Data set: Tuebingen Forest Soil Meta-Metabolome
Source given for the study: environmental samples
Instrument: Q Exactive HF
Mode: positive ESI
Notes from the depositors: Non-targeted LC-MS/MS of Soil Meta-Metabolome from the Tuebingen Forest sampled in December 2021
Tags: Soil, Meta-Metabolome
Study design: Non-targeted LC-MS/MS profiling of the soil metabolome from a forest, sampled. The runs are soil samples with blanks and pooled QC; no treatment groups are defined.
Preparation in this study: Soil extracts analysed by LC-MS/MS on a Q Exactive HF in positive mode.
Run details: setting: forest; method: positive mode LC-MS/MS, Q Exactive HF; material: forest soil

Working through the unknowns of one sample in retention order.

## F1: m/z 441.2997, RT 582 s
(60.045,51.27), (69.070,100.00) [C5H9+], (74.097,39.92), (83.086,28.32) [C6H11+], (95.086,35.30) [C7H11+], (107.086,53.37) [C8H11+], (109.101,33.91) [C8H13+], (161.132,36.74) [C12H17+], (205.086,43.09) [C12H13O3+], (219.101,45.34) [C13H15O3+]
Best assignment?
Best ion formula, uncertain: C28H41O4+.

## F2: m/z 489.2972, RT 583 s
(74.097,22.27), (81.070,5.55) [C6H9+], (95.086,5.44) [C7H11+], (107.086,5.40) [C8H11+], (109.101,6.22) [C8H13+], (133.101,6.68), (135.117,5.96) [C10H15+], (340.357,17.32), (473.306,5.75), (489.300,100.00) [C30H42NaO4+ (precursor)]
What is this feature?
Ion formula C30H42NaO4+; adduct and structure open. Another ion of the same compound would help confirm this.

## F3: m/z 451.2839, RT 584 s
(81.070,55.96) [C6H9+], (95.086,66.65) [C7H11+], (107.086,62.16) [C8H11+], (109.101,77.88) [C8H13+], (121.101,64.99), (133.101,91.70), (149.096,56.40) [C10H13O+], (161.132,62.89) [C12H17+], (173.132,64.06) [C13H17+], (187.112,100.00) [C13H15O+]
What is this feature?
Best ion formula, uncertain: C29H39O4+.

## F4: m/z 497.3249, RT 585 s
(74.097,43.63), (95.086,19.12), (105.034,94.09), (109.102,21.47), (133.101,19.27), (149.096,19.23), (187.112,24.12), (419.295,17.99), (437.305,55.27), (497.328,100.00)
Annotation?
Neutral losses: C2H4O2 to 437.305. Small ions: 149.096 C10H13O+, 109.102 C8H13+, 95.086 C7H11+, 74.097 C4H12N+.

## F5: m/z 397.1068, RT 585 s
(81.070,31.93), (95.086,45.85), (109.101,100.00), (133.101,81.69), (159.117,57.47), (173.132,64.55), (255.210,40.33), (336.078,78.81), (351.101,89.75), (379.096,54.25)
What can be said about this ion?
Ranked ion formulas (unconfirmed): C17H21N2O7S+ (score 0.42, explains 84%). Neutral losses: H2O to 379.096, CH2O2 to 351.101. Small ions: 173.132 C13H17+, 159.117 C12H15+, 109.101 C8H13+, 95.086 C7H11+, 81.070 C6H9+.

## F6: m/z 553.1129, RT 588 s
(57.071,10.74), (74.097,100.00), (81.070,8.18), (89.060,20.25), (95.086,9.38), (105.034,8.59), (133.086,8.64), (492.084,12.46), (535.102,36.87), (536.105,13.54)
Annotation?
Small ions: 95.086 C7H11+, 89.060 C4H9O2+, 81.070 C6H9+, 74.097 C4H12N+. Often a marker: 89.060 (polyethylene glycol unit); isomers are possible.

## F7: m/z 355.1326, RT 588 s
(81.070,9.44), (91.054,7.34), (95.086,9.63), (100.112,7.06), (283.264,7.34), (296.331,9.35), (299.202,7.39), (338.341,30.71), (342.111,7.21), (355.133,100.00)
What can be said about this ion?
Small ions: 100.112 C6H14N+, 95.086 C7H11+, 91.054 C7H7+, 81.070 C6H9+. Often a marker: 91.054 (benzyl or tropylium); isomers are possible.

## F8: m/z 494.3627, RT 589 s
(60.045,35.74) [C2H6NO+], (74.097,29.05) [C4H12N+], (81.070,10.50) [C6H9+], (131.086,9.44) [C10H11+], (133.101,13.79), (159.117,16.99) [C12H15+], (173.132,100.00) [C13H17+], (174.136,13.96), (253.195,58.98) [C19H25+], (254.198,12.25)
Best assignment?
Best ion formula, uncertain: C32H48NO3+. Another ion of the same compound would help confirm this.

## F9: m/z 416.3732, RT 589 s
(57.071,8.75) [C4H9+], (70.066,13.99) [C4H8N+], (74.097,7.67) [C4H12N+], (88.076,13.06) [C4H10NO+], (95.086,7.59) [C7H11+], (114.092,12.96) [C6H12NO+], (132.102,100.00) [C6H14NO2+], (311.294,54.54) [C20H39O2+ loss of C4H11NO2], (312.298,12.25), (416.371,15.22) [C24H50NO4+ (precursor)]
Identity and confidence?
[M+H]+ of C24H49NO4; a weak lead is CCCCCCCCCCCCCCCCCC(=O)OCCN(CCO)CCO or something close to it.
Chance of each structure for C24H49NO4 [M+H]+: CCCCCCCCCCCCCCCCCC(=O)OCCN(CCO)CCO, p=0.58 | something else, p=0.42

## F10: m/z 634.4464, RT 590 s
(74.097,100.00) [C4H12N+], (81.070,16.92) [C6H9+], (95.086,20.84) [C7H11+], (109.102,18.96) [C8H13+], (191.180,17.60) [C14H23+], (253.195,16.49) [C19H25+], (349.216,15.66) [C24H29O2+], (529.404,26.17) [C37H53O2+ loss of C3H7NO3], (575.411,16.21) [C38H55O4+ loss of C2H5NO], (634.451,40.84) [C40H60NO5+ (precursor)]
Annotation?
Best ion formula, uncertain: C40H60NO5+. This scan alone may not settle the call.

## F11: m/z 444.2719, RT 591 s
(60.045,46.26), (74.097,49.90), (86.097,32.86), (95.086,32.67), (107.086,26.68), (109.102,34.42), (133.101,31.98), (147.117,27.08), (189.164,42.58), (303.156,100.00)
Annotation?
Small ions: 147.117 C11H15+, 109.102 C8H13+, 107.086 C8H11+, 95.086 C7H11+, 86.097 C5H12N+, 74.097 C4H12N+. Often a marker: 86.097 (leucine or isoleucine immonium); isomers are possible.

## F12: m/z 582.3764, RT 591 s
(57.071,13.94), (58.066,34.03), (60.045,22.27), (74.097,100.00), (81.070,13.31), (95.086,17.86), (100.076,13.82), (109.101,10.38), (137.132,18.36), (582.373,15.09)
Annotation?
Small ions: 137.132 C10H17+, 109.101 C8H13+, 100.076 C5H10NO+, 95.086 C7H11+, 81.070 C6H9+, 74.097 C4H12N+.

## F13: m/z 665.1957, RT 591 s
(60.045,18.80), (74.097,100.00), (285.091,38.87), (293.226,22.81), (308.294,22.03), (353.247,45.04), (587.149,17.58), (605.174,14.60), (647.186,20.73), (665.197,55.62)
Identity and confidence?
Neutral losses: H2O to 647.186, C6H6 to 587.149. Small ions: 74.097 C4H12N+, 60.045 C2H6NO+.

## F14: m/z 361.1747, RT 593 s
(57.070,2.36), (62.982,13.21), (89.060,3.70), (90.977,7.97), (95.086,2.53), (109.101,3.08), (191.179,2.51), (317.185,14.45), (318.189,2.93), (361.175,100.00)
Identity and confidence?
Neutral losses: CO2 to 317.185. Small ions: 109.101 C8H13+, 95.086 C7H11+, 89.060 C4H9O2+, 57.070 C4H9+. Often a marker: 89.060 (polyethylene glycol unit); isomers are possible.

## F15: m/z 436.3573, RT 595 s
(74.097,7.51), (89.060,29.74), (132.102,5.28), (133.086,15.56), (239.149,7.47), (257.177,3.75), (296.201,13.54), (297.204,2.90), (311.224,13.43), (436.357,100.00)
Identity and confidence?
Small ions: 132.102 C6H14NO2+, 89.060 C4H9O2+, 74.097 C4H12N+. Often a marker: 89.060 (polyethylene glycol unit); isomers are possible.
